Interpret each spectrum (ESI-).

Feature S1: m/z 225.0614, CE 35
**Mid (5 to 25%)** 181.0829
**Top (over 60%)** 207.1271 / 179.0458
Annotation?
Composition C7H13O8-; not identified further. This scan alone may not settle the call. Much of the strong signal is not assigned to this ion. Retention time: 76.8 min.

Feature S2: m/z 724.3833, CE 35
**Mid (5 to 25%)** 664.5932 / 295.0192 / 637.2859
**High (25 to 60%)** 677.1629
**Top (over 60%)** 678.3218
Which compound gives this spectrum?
Ion formula probably C34H59O16-. The selected precursor is its M+1 isotope peak. Retention time: 77.1 min.

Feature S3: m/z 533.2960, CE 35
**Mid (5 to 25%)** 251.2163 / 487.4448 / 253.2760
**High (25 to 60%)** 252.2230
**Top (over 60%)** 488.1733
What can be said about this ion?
Composition C26H45O11-; not identified further. This scan alone may not settle the call. Much of the strong signal is not assigned to this ion. Retention time: 77.2 min.

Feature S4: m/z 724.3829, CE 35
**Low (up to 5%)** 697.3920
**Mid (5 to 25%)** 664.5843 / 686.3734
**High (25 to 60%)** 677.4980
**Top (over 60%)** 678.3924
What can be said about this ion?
Ion formula probably C34H59O16-. The selected precursor is its M+1 isotope peak. Retention time: 77.5 min.

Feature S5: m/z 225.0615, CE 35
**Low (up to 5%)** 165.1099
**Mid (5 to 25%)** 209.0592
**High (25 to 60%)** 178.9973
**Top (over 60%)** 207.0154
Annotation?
Ion formula probably C7H13O8-. This scan alone may not settle the call. Much of the strong signal is not assigned to this ion. Retention time: 77.5 min.

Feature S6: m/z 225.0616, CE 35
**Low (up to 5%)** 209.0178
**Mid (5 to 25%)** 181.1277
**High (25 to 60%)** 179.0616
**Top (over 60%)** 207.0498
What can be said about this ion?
Ion formula probably C7H13O8-. Retention time: 78.1 min.

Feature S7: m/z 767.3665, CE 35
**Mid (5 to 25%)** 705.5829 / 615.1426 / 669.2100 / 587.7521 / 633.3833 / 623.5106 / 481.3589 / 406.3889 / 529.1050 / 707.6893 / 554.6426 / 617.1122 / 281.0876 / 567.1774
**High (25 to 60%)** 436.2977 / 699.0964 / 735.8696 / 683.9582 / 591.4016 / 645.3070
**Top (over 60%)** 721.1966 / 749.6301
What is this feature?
Ion formula probably C33H58F3O16-. Another ion of the same compound would help confirm this. Much of the strong signal is not assigned to this ion. Retention time: 79.0 min.

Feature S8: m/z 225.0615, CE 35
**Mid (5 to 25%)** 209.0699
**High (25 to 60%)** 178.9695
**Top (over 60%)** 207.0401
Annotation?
Ion formula probably C7H13O8-. This scan alone may not settle the call. Much of the strong signal is not assigned to this ion. Retention time: 79.2 min.

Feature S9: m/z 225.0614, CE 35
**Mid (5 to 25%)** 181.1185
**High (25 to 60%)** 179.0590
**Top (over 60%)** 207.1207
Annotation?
Ion formula probably C7H13O8-. Much of the strong signal is not assigned to this ion. Retention time: 80.1 min.

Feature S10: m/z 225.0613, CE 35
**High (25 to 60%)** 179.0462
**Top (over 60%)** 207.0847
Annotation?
Ion formula probably C7H13O8-. Much of the strong signal is not assigned to this ion. Retention time: 80.9 min.

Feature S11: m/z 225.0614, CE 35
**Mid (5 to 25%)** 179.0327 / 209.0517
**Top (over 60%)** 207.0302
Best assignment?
Ion formula probably C7H13O8-. Much of the strong signal is not assigned to this ion. The spectrum may be mixed. Retention time: 86.4 min.

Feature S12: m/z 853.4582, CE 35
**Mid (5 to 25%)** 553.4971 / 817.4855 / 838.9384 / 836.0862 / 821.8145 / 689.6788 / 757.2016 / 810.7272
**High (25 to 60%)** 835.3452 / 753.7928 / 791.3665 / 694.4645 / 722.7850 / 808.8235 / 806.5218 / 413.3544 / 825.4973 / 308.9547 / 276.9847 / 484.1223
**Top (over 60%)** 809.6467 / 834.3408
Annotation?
Ion formula probably C44H69O16-. Much of the strong signal is not assigned to this ion. Retention time: 87.1 min.

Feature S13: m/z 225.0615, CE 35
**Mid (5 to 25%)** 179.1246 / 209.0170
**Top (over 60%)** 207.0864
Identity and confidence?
Ion formula probably C7H13O8-. Much of the strong signal is not assigned to this ion. Retention time: 87.2 min.

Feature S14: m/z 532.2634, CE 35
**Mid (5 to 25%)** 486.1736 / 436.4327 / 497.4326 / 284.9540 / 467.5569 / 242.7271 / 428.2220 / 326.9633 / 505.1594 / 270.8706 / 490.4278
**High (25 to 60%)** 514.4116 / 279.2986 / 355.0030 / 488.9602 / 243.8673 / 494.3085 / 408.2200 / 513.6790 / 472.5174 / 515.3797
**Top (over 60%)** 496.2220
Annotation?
Ion formula probably C29H39O9-. The selected precursor is its M+1 isotope peak. Retention time: 87.4 min.

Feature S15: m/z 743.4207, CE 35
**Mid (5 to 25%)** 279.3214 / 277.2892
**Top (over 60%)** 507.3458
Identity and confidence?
Candidate ion formulas, none certain: C42H65O7P2- (score 0.51, explains 65%). If right, neutral C42H66O7P2, [M-H]-. The spectrum may be mixed. Retention time: 87.6 min.

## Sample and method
Listed for the study as a whole: Petroselinum crispum, blank sample
Instrument: LTQ-FT (Thermo Fisher Scientific)
Run details: treatment: cultivation shelf grown; organism: Petroselinum crispum; cultivar: Paramount
Project: LC-MS analysis of parsley
